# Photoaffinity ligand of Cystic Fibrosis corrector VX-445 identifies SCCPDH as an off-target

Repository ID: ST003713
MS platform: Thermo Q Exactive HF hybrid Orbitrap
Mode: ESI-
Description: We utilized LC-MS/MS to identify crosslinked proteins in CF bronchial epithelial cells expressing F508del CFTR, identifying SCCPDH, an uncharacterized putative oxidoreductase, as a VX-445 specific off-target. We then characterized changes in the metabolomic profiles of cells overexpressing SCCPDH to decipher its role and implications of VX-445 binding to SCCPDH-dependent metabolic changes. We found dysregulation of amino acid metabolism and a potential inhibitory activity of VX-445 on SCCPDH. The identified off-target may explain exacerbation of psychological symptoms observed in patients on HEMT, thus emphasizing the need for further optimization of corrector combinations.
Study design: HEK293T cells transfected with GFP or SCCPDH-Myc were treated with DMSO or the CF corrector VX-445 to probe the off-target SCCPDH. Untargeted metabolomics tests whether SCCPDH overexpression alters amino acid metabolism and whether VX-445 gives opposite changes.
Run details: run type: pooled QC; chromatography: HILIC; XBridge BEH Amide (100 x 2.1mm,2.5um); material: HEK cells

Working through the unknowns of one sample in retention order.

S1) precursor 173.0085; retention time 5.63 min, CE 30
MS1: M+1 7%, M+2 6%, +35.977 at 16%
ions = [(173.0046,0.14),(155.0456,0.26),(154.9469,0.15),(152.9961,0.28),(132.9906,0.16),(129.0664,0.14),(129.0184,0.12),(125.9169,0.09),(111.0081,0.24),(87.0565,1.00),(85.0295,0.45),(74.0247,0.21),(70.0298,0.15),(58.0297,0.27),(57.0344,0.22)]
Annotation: C6H5O6-; most likely C6H6O6 as [M-H]-. No structure assigned. Much of the strong signal is not assigned to this ion.

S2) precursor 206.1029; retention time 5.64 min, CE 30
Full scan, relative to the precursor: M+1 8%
ions = [(158.8101,0.32),(146.0810,1.00,"C6H12NO3- (C2H4O2 lost)"),(59.0136,0.45,"C2H3O2-")]
Annotation: Ion formula probably C8H16NO5-. Confidence 0.84.

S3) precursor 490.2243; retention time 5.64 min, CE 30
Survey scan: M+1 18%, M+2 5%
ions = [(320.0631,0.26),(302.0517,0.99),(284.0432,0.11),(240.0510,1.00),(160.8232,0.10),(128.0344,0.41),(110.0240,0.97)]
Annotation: Tentative formulas, best first: C22H37NO9P- (93% of fragment height).

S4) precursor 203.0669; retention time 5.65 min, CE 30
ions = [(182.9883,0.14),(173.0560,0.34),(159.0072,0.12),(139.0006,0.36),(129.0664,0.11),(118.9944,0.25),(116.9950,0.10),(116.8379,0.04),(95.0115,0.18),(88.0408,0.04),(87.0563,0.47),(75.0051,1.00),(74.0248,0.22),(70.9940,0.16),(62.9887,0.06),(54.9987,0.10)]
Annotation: Ion formula C7H11N2O5-; adduct and structure open. Much of the strong signal is not assigned to this ion. The spectrum may be mixed.

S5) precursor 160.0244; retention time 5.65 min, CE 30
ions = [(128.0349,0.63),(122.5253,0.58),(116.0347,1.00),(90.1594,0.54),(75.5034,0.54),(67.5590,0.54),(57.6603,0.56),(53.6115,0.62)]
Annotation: Ion formula C5H6NO5-; adduct and structure open. This scan alone may not settle the call. Much of the strong signal is not assigned to this ion.

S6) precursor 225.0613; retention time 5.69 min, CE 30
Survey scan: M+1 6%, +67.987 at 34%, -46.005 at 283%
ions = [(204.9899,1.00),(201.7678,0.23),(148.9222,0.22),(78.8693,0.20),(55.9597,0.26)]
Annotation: Ion formula probably C7H13O8-. Much of the strong signal is not assigned to this ion.

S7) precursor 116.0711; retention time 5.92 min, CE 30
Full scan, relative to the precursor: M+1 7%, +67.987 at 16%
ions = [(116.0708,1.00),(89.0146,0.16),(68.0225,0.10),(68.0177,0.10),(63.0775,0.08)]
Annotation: Ion formula probably C5H10NO2-.

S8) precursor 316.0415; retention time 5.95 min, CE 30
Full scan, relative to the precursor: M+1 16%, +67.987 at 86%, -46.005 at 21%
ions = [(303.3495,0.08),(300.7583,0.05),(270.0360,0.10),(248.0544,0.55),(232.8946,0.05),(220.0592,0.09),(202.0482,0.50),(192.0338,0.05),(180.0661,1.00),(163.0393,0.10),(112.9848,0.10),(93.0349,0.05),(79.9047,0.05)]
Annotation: Mass differences fit CH2O2 to 270.0360. Tentative formulas, best first: C11H14N3O4S2- (81% of fragment height).

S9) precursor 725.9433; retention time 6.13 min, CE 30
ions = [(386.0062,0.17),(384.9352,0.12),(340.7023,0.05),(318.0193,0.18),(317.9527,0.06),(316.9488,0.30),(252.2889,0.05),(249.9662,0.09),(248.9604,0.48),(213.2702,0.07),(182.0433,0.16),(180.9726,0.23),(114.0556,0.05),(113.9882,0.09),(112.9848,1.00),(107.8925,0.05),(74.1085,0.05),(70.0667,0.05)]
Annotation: Likely salt cluster ion: C14H17NO20Na9-. Confidence 0.65. The spectrum may be mixed.

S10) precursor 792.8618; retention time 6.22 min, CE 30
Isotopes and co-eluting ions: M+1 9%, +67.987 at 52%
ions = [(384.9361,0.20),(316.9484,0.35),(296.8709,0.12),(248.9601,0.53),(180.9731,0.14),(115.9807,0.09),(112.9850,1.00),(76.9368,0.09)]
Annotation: Likely salt cluster ion: C12H8O20F6Na9-. Confidence 0.64.

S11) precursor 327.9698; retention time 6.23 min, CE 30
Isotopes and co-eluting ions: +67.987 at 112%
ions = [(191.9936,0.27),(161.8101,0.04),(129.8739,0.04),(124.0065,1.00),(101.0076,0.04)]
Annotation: Tentative formulas, best first: C10H6N3O6S2- (80% of fragment height). If right, neutral C10H7N3O6S2, [M-H]-.

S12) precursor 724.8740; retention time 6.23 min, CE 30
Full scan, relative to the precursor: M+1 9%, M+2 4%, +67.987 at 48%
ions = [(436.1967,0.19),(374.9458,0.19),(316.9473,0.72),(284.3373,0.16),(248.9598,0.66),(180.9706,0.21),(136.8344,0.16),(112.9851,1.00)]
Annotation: Likely salt cluster ion: C11H7O18F6Na8-. Confidence 0.87.

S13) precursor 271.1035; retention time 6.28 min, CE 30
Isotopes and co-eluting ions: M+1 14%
ions = [(205.9895,0.11),(124.0063,0.32),(100.9170,0.09),(89.0246,1.00,"C3H5O3-")]
Annotation: Ion formula probably C9H19O9-. Confidence 0.67.

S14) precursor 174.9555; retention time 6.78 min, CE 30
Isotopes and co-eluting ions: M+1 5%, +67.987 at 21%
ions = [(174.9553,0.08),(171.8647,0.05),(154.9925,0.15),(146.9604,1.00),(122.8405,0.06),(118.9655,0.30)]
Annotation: Likely inorganic or metal-containing ion. Confidence 0.80.

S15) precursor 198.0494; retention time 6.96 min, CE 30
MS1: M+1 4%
ions = [(148.7246,0.02),(130.0614,0.23,"C4H8N3O2- (CHNaO2 lost)"),(116.4957,0.02),(96.2817,0.02),(88.0404,1.00,"C3H6NO2-"),(64.5316,0.02),(64.1343,0.02)]
Annotation: C5H9N3NaO4-; most likely C4H9N3O2 as [M-H+HCOONa]-. No structure assigned. This ion alone may not settle the call. Confidence 0.92.

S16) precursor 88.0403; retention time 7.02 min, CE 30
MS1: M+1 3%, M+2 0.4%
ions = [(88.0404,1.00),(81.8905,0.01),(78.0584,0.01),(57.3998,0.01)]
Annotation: Ion formula probably C3H6NO2-. Possibly formed in the source.

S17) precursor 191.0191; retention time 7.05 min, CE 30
ions = [(191.0190,0.09,"C6H7O7- (precursor)"),(181.9753,0.06),(170.9873,0.24),(142.9917,0.11),(140.9953,0.06),(111.0078,1.00,"C5H3O3- (CH4O4 lost)"),(102.9484,0.41),(87.0084,0.34,"C3H3O3-"),(86.8791,0.05),(85.0294,0.24,"C4H5O2-"),(78.9589,0.68),(57.0341,0.06,"C3H5O-")]
Annotation: Likely Citric acid, O=C(O)CC(O)(CC(=O)O)C(=O)O (C6H8O7, [M-H]-). Confidence 0.81. The spectrum may be mixed.
Structure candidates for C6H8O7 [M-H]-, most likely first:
- 81% Citric acid, O=C(O)CC(O)(CC(=O)O)C(=O)O
- 3% Isocitric acid, O=C(O)CC(C(=O)O)C(O)C(=O)O
- 16% not listed

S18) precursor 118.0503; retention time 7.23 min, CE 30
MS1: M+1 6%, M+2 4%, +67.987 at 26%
ions = [(118.0504,0.12,"C4H8NO3- (precursor)"),(99.1691,0.05),(74.0247,1.00,"C2H4NO2- glycinate"),(72.0091,0.35,"C2H2NO2- (C2H6O lost)"),(63.1849,0.04),(60.4576,0.04),(52.4982,0.05)]
Annotation: threonine, CC(O)C(N)C(=O)O; C4H9NO3, [M-H]-. No standard was run. Confidence 0.93.
Structure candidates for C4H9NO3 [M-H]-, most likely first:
- 93% threonine, CC(O)C(N)C(=O)O
- 7% not listed

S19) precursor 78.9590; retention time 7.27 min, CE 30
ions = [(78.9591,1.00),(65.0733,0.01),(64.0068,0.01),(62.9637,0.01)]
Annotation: Ion formula probably CClO2-. This scan alone may not settle the call.

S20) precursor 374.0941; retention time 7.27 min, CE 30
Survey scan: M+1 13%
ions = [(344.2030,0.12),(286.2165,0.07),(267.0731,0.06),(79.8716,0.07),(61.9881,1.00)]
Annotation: Tentative formulas, best first: C11H20NO13- (59% of fragment height).

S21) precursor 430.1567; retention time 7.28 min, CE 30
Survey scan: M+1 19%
ions = [(343.7500,0.03),(222.1782,0.03),(161.0449,0.12,"C6H9O5-"),(159.1858,0.03),(118.0503,1.00,"C4H8NO3-"),(113.0237,0.17,"C5H5O3-"),(74.0248,0.19,"C2H4NO2-"),(72.0090,0.11,"C2H2NO2-")]
Annotation: Ion formula probably C15H28NO13-. Confidence 0.50.

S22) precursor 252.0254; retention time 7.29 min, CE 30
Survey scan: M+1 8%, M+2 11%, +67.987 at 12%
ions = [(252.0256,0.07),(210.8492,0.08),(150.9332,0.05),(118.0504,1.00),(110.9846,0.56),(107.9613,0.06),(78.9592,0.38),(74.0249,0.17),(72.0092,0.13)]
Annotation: Tentative formulas, best first: C7H11NO7P- (87% of fragment height).
